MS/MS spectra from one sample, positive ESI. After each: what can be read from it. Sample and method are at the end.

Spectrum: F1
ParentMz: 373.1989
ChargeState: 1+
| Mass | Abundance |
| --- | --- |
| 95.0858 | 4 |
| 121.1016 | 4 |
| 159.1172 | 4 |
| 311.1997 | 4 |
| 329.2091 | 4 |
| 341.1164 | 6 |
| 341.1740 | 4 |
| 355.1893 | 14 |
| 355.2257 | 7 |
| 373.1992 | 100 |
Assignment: Tentative composition C20H30NaO5+. Observed at 17.2 min.
Assigned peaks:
95.0858 = C7H11+
121.1016 = C9H13+
159.1172 = C12H15+
311.1997 = C19H28NaO2+ loss of CH2O3
329.2091 = C19H30NaO3+ loss of CO2
341.1740 = C19H26NaO4+ loss of CH4O
355.1893 = C20H28NaO4+ loss of H2O
373.1992 = C20H30NaO5+ (precursor)

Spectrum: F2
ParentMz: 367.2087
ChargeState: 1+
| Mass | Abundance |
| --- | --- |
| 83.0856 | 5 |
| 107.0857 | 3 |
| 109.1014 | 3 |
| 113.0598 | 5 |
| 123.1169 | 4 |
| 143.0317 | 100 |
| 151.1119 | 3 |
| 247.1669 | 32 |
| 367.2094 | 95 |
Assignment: Ion C18H32NaO6+, likely [M+Na]+ of C18H32O6; structure open. Observed at 17.3 min.
Assigned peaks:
83.0856 = C6H11+
113.0598 = C6H9O2+
123.1169 = C9H15+
143.0317 = C4H8NaO4+
247.1669 = C14H24NaO2+ loss of C4H8O4
367.2094 = C18H32NaO6+ (precursor)

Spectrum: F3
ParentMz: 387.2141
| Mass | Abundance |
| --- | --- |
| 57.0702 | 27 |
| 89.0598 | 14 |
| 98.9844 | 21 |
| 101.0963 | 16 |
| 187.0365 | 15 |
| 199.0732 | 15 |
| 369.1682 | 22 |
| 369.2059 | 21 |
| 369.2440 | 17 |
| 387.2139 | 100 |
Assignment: [M+Na]+ of C21H32O5, probably Tetrahydrocortisone, CC12CCC(O)CC1CCC1C2C(=O)CC2(C)C1CCC2(O)C(=O)CO. Observed at 17.4 min.
Ranked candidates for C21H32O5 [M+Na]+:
Tetrahydrocortisone, CC12CCC(O)CC1CCC1C2C(=O)CC2(C)C1CCC2(O)C(=O)CO: 0.78
C=C1CCC2C(C)(CCC(C)(O)C2(C)CO)C1CC=C1C(=O)OCC1O: 0.06
COC12C(=O)CC3C(C)(C(=O)O)CCCC3(C)C1CCC1(C(C)C)OC12: 0.04
not listed: 0.12
Assigned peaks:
57.0702 = C4H9+
101.0963 = C6H13O+
187.0365 = C9H8NaO3+
199.0732 = C11H12NaO2+ loss of C10H20O3
369.2059 = C21H30NaO4+ loss of H2O
387.2139 = C21H32NaO5+ (precursor)

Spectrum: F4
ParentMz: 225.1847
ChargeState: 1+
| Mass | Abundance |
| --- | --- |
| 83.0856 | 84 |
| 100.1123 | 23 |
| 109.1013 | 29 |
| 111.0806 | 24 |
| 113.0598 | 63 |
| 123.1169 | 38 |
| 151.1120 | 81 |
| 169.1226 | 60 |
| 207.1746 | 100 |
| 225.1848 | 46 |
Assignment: Ion C14H25O2+, likely [M+H]+ of C14H24O2; structure open. Observed at 17.5 min.
Assigned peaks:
83.0856 = C6H11+ loss of C8H14O2
109.1013 = C8H13+ loss of C6H12O2
111.0806 = C7H11O+ loss of C7H14O
113.0598 = C6H9O2+ loss of C8H16
123.1169 = C9H15+ loss of C5H10O2
151.1120 = C10H15O+ loss of C4H10O
169.1226 = C10H17O2+ loss of C4H8
207.1746 = C14H23O+ loss of H2O
225.1848 = C14H25O2+ (precursor)

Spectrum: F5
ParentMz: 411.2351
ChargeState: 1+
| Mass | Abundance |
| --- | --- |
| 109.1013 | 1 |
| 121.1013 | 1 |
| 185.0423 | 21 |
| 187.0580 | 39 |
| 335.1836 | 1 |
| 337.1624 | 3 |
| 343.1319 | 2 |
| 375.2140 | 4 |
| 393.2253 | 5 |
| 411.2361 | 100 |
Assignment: Tentative composition C20H36NaO7+. Observed at 17.6 min.
Assigned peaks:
185.0423 = C6H10NaO5+
187.0580 = C6H12NaO5+
337.1624 = C16H26NaO6+ loss of C4H10O
393.2253 = C20H34NaO6+ loss of H2O
411.2361 = C20H36NaO7+ (precursor)

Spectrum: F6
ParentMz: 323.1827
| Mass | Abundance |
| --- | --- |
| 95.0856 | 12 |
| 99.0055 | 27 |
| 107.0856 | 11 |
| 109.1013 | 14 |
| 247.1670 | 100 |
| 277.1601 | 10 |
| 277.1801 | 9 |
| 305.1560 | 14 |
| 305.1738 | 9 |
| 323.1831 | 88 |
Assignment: Ion C16H28NaO5+, likely [M+Na]+ of C16H28O5; structure open. Observed at 17.7 min.
Assigned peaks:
95.0856 = C7H11+
99.0055 = C2H4NaO3+
107.0856 = C8H11+
109.1013 = C8H13+
247.1670 = C14H24NaO2+ loss of C2H4O3
305.1738 = C16H26NaO4+ loss of H2O
323.1831 = C16H28NaO5+ (precursor)

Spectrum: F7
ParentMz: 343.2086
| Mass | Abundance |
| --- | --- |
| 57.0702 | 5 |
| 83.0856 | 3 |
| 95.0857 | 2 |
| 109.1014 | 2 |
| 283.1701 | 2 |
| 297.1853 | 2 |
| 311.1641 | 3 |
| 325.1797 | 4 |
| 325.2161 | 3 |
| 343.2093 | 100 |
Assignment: Tentative composition C16H32NaO6+. A better scan would help confirm this. Observed at 17.8 min.
Assigned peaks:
57.0702 = C4H9+
83.0856 = C6H11+
95.0857 = C7H11+
109.1014 = C8H13+
343.2093 = C16H32NaO6+ (precursor)

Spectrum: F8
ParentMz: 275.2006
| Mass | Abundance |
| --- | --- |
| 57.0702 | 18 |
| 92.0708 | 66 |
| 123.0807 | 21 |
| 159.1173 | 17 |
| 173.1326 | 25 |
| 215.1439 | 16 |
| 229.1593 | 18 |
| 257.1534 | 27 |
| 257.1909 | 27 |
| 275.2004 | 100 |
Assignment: The ion is C18H27O2+. Observed at 17.8 min.
Assigned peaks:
57.0702 = C4H9+
123.0807 = C8H11O+ loss of C10H16O
159.1173 = C12H15+ loss of C6H12O2
173.1326 = C13H17+ loss of C5H10O2
215.1439 = C15H19O+ loss of C3H8O
229.1593 = C16H21O+ loss of C2H6O
257.1909 = C18H25O+ loss of H2O
275.2004 = C18H27O2+ (precursor)

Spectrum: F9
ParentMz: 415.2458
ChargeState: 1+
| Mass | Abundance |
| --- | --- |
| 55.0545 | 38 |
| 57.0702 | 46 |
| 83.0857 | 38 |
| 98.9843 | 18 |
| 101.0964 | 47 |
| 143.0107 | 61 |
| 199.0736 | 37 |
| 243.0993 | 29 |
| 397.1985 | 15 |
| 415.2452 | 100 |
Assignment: Ion C18H40O8P+, likely [M+H]+ of C18H39O8P; structure open. Observed at 17.9 min.
Ranked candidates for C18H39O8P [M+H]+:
bis(2-butoxyethyl) 2-(3-hydroxybutoxy)ethyl phosphate, CCCCOCCOP(=O)(OCCOCCCC)OCCOCCC(C)O: 0.24
bis(2-butoxyethyl) 2-(4-hydroxybutoxy)ethyl phosphate, CCCCOCCOP(=O)(OCCOCCCC)OCCOCCCCO: 0.11
bis(2-butoxyethyl) 2-(2-hydroxybutoxy)ethyl phosphate, CCCCOCCOP(=O)(OCCOCCCC)OCCOCC(O)CC (in silico): 0.04
not listed: 0.61
Assigned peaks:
55.0545 = C4H7+
57.0702 = C4H9+
83.0857 = C6H11+
98.9843 = H4O4P+
101.0964 = C6H13O+
143.0107 = C2H8O5P+
199.0736 = C6H16O5P+
243.0993 = C8H20O6P+ loss of C10H20O2
415.2452 = C18H40O8P+ (precursor)

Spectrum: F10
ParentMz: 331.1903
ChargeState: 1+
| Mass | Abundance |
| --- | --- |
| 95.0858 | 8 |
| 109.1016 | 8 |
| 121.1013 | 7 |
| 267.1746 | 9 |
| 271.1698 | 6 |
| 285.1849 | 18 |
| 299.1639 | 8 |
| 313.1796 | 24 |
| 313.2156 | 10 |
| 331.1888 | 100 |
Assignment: Losses from the precursor: H2O to 313.1796, CH4O to 299.1639, CH2O2 to 285.1849, CH2O2 + H2O to 267.1746. Low-mass fragments fit 121.1013 C9H13+, 109.1016 C8H13+, 95.0858 C7H11+. Observed at 17.9 min.

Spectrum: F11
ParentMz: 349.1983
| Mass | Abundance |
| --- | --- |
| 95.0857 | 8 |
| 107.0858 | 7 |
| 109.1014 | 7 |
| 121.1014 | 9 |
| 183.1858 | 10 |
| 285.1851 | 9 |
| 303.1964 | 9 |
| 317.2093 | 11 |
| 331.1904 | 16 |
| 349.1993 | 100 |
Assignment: Tentative composition C18H30NaO5+. Observed at 18.0 min.
Assigned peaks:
95.0857 = C7H11+
107.0858 = C8H11+
109.1014 = C8H13+
121.1014 = C9H13+
349.1993 = C18H30NaO5+ (precursor)

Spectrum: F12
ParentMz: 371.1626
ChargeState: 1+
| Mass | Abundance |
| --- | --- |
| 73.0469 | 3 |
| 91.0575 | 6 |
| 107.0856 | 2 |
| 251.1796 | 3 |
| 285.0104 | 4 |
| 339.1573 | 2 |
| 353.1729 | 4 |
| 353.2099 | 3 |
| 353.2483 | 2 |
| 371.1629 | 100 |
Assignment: Low-mass fragments fit 107.0856 C8H11+. Observed at 18.2 min.

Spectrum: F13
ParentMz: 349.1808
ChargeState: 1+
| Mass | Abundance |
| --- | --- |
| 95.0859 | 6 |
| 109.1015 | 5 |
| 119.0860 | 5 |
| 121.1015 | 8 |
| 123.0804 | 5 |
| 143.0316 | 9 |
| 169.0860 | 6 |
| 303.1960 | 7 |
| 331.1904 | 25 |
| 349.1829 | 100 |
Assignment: Low-mass fragments fit 121.1015 C9H13+, 119.0860 C9H11+, 109.1015 C8H13+, 95.0859 C7H11+. Observed at 18.2 min.

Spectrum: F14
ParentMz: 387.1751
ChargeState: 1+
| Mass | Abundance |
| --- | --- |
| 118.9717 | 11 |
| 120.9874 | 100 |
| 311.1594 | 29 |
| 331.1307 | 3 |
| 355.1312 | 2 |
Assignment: Candidate ion formulas, none certain: C19H32O4PS+, score 0.10. Observed at 18.4 min.

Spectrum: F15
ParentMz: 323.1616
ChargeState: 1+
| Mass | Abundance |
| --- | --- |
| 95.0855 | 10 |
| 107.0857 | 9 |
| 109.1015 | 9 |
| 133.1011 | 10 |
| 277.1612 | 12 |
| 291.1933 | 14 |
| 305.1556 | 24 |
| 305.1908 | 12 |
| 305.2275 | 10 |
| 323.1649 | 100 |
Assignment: Low-mass fragments fit 133.1011 C10H13+, 109.1015 C8H13+, 107.0857 C8H11+, 95.0855 C7H11+. Observed at 18.4 min.

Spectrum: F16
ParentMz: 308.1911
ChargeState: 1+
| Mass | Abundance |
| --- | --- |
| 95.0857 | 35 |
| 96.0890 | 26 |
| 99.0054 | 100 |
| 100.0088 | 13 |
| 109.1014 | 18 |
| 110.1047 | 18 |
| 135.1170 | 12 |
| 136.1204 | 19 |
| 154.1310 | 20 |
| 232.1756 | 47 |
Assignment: Low-mass fragments fit 95.0857 C7H11+. Observed at 18.5 min.

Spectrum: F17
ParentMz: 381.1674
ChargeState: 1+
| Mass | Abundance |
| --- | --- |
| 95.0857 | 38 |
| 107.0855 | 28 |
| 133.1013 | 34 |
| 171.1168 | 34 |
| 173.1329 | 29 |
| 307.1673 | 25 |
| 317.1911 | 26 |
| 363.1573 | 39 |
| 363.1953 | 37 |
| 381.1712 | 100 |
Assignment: Tentative composition C21H26NaO5+. Observed at 18.5 min.
Assigned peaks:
95.0857 = C7H11+
107.0855 = C8H11+
133.1013 = C10H13+
171.1168 = C13H15+
173.1329 = C13H17+
307.1673 = C19H24NaO2+ loss of C2H2O3
363.1573 = C21H24NaO4+ loss of H2O
381.1712 = C21H26NaO5+ (precursor)

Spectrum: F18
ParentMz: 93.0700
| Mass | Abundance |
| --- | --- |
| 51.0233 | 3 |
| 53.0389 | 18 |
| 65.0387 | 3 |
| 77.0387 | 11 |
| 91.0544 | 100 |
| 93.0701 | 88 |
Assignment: The ion is C7H9+. Observed at 18.5 min.

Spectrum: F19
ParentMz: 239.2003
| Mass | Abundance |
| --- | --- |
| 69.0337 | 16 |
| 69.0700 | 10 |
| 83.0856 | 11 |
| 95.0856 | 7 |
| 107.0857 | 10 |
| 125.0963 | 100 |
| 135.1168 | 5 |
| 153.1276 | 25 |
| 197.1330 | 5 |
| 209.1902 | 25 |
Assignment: Tentative composition C15H27O2+. Observed at 18.5 min.
Assigned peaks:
69.0337 = C4H5O+ loss of C11H22O
69.0700 = C5H9+ loss of C10H18O2
83.0856 = C6H11+ loss of C9H16O2
95.0856 = C7H11+ loss of C8H16O2
107.0857 = C8H11+ loss of C7H16O2
125.0963 = C8H13O+ loss of C7H14O
135.1168 = C10H15+ loss of C5H12O2
153.1276 = C10H17O+ loss of C5H10O
209.1902 = C14H25O+ loss of CH2O

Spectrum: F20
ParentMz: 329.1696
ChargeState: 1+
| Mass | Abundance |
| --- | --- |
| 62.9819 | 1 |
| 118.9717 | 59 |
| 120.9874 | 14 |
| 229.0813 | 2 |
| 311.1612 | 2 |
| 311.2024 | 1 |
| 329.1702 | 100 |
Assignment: Candidate ion formulas, none certain: C17H30O2PS+, score 0.31. Observed at 18.6 min.

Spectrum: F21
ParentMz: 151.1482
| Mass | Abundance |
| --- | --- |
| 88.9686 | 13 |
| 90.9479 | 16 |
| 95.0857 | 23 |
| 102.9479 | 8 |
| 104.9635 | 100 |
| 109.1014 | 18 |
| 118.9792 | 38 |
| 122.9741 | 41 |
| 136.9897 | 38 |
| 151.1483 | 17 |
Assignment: The ion is C11H19+. A better scan would help confirm this. Much of the strong signal is not assigned to this ion. Observed at 18.6 min.

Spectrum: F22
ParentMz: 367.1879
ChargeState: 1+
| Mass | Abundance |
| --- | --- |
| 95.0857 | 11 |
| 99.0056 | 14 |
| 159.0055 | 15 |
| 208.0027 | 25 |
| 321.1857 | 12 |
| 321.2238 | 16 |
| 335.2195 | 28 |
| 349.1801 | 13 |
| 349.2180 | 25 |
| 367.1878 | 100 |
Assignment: Ion C21H28NaO4+, likely [M+Na]+ of C21H28O4; structure open. Observed at 18.6 min.

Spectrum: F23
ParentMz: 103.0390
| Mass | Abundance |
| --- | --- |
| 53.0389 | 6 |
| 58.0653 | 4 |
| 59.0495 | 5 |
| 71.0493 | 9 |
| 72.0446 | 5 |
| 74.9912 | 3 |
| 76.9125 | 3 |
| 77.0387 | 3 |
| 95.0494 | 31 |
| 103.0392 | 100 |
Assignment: Ion C4H7O3+, likely [M+H]+ of C4H6O3; structure open. Observed at 18.7 min.

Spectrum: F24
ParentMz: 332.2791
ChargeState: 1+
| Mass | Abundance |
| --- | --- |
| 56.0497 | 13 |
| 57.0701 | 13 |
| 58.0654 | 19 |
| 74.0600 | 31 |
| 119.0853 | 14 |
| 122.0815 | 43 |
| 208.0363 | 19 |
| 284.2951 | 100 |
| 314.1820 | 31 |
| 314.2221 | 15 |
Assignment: The ion is C18H38NO4+. A better scan would help confirm this. Observed at 18.7 min.

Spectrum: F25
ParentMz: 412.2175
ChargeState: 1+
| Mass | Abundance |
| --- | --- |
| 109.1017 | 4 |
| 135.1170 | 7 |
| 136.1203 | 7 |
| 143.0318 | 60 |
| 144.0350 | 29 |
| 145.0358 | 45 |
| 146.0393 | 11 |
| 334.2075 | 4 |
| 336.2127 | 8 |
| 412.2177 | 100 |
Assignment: Low-mass fragments fit 135.1170 C10H15+, 109.1017 C8H13+. Observed at 18.7 min.

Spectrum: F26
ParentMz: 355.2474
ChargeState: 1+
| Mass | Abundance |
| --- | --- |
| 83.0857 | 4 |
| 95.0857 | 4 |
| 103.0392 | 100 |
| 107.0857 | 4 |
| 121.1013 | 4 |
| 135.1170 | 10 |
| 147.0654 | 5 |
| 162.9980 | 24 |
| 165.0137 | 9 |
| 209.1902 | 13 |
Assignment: Candidate ion formulas, none certain: C20H35O5+, score 0.41. Losses from the precursor: C6H10O4 to 209.1902. Low-mass fragments fit 135.1170 C10H15+, 103.0392 C4H7O3+. Observed at 18.7 min.

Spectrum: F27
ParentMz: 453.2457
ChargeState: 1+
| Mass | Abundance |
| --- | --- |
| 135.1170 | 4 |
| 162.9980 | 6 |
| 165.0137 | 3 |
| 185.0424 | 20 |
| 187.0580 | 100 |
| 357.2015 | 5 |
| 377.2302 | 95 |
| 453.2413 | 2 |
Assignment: Ion C22H38NaO8+, likely [M+Na]+ of C22H38O8; structure open. This ion alone may not settle the call. Observed at 18.7 min.
Assigned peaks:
135.1170 = C10H15+
185.0424 = C6H10NaO5+
187.0580 = C6H12NaO5+
377.2302 = C20H34NaO5+ loss of C2H4O3

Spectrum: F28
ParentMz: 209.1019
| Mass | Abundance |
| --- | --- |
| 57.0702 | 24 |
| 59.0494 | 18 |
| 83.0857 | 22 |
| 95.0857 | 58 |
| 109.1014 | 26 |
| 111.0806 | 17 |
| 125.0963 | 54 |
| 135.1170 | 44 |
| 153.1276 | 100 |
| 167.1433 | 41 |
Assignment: Tentative composition C8H17O6+. This spectrum alone may not be enough to confirm it. Observed at 18.8 min.

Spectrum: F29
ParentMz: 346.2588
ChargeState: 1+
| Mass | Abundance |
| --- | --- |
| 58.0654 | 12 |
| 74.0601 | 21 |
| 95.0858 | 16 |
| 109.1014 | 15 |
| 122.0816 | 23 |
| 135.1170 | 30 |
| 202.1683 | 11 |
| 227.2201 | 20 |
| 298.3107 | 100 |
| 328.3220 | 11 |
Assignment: Tentative composition C18H36NO5+. A better scan would help confirm this. Observed at 18.8 min.

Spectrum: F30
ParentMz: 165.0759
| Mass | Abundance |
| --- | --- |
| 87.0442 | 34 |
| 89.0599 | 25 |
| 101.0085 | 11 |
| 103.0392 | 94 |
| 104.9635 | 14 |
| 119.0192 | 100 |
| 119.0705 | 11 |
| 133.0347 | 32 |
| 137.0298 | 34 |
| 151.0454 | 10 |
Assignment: Ion C6H13O5+, likely [M+H]+ of C6H12O5; structure open. Observed at 18.8 min.

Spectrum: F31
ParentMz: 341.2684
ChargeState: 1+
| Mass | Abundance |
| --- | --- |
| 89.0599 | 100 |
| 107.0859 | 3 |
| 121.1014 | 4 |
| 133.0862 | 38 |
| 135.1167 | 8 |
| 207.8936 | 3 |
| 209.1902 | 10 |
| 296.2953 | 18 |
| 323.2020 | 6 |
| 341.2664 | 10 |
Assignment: Ion C20H37O4+, likely [M+H]+ of C20H36O4; structure open. Observed at 18.9 min.
Assigned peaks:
135.1167 = C10H15+
209.1902 = C14H25O+ loss of C6H12O3
341.2664 = C20H37O4+ (precursor)

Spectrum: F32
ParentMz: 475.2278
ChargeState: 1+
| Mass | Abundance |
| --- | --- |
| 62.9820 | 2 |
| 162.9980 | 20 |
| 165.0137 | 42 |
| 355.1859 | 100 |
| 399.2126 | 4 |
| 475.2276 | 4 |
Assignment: Candidate ion formulas, none certain: C23H40O6PS+, score 0.09. Observed at 18.9 min.

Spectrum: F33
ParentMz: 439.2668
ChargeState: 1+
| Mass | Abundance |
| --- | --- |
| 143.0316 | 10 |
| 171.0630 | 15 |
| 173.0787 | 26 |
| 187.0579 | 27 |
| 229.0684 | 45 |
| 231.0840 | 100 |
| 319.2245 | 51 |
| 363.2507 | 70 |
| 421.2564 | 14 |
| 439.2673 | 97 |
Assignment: Ion C22H40NaO7+, likely [M+Na]+ of C22H40O7; structure open. Observed at 18.9 min.
Assigned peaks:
143.0316 = C4H8NaO4+
171.0630 = C6H12NaO4+
173.0787 = C6H14NaO4+
187.0579 = C6H12NaO5+
229.0684 = C8H14NaO6+
231.0840 = C8H16NaO6+
319.2245 = C18H32NaO3+ loss of C4H8O4
363.2507 = C20H36NaO4+ loss of C2H4O3
421.2564 = C22H38NaO6+ loss of H2O
439.2673 = C22H40NaO7+ (precursor)

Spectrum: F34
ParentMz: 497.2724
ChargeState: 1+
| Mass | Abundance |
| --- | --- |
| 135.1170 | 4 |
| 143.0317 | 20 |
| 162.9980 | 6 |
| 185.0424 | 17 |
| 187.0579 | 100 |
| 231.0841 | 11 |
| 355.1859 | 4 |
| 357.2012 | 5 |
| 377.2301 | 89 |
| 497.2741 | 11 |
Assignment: No annotation. Observed at 18.9 min.

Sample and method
Instrument: Q Exactive HF
Preparation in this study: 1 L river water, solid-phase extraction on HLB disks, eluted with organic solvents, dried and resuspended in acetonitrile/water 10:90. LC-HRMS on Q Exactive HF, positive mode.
Material: river surface water
Extract: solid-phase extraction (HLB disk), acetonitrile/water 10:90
Method: LC-HRMS Q Exactive HF, positive mode
Setting: river, Luxembourg monitoring
Dataset: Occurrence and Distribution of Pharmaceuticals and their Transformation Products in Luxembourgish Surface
